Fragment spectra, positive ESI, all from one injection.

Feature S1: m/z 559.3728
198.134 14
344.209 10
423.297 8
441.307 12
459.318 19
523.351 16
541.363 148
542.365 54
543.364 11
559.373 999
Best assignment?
Tentative composition C32H51N2O6+. Estimated probability 0.57. Elutes at 212 s.
Peak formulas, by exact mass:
- 541.363 = C32H49N2O5+ (loss of H2O)
- 559.373 = C32H51N2O6+ precursor
Chance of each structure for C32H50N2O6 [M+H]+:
- CC1CC(C)CC(C)C(O)C(C#N)=CC=CCC(C2CCCC2C(=O)N2CCOCC2)OC(=O)CC(O)C(C)C1 (0.12)
- CC1(C)CC(C(CC(=O)O)NC(=O)CON=C2C=C3CCC4C(CCC5(C)C4CCC5(C)O)C3(C)CC2)CCO1 (0.04)
- none of these (0.84)

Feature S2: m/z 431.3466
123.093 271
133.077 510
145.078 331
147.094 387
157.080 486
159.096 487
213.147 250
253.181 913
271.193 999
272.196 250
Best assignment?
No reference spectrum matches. Formula: undetermined. Elutes at 260 s.

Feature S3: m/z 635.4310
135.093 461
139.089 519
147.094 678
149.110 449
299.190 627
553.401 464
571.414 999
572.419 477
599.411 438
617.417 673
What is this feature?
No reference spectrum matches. Formula: undetermined. Neutral losses: CH2O2 + H2O to 571.414. Elutes at 398 s.

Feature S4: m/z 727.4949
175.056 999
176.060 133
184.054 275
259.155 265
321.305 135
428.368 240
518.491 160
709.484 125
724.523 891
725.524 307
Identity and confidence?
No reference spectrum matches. Formula: undetermined. Neutral losses: H2O to 709.484. Elutes at 536 s.

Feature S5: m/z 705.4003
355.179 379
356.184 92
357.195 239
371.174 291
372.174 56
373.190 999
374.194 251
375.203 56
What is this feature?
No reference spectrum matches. Tentative formulas, best first: C34H61N2O11S+, score 0.18. Elutes at 172 s.

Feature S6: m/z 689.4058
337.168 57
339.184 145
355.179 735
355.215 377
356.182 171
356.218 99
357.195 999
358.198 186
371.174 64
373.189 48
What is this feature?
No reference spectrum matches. Tentative formulas, best first: C34H61N2O10S+, score 0.18. Elutes at 100 s.

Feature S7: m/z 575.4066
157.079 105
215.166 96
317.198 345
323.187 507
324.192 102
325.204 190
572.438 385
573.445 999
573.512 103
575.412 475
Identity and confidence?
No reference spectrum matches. Formula: undetermined. Elutes at 588 s.

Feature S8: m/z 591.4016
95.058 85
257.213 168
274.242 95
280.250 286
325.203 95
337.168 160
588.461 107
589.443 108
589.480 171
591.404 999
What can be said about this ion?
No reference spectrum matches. Formula: undetermined. Elutes at 600 s.

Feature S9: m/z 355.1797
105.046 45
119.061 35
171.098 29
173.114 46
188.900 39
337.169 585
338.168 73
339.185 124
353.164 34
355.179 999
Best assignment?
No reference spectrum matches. Formula: undetermined. Neutral losses: H2O to 337.169. Fragments with one fitting formula: 119.061 C7H7N2+. Elutes at 90 s.

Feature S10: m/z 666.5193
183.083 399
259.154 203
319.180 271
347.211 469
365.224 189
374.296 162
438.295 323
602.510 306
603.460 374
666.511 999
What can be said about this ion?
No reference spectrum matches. Formula: undetermined. Elutes at 602 s.

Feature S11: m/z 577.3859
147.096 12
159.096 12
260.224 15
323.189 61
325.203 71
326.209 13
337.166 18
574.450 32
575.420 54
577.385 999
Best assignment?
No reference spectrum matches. Formula: undetermined. Elutes at 588 s.

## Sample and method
Organism: Sarcophyton glaucum
Acquired on: maXis
Study design: Crude extracts of Sarcophyton soft corals collected around Palau were profiled by LC-MS/MS to explore cembranoid diterpene chemistry. Samples cover two species and genetic clades from several reef sites, alongside reference cembranoid standards and blanks.
Extract: dichloromethane-methanol (1:1)
Strain: S. glaucum clade F
Method: C18 reverse phase, ESI positive, maXis
Setting: Peleliu
Material: soft coral crude extract
Latitude and longitude as deposited: 6.98 N, 134.22 E
Title: Sarcophyton coral samples from Palau
Keywords: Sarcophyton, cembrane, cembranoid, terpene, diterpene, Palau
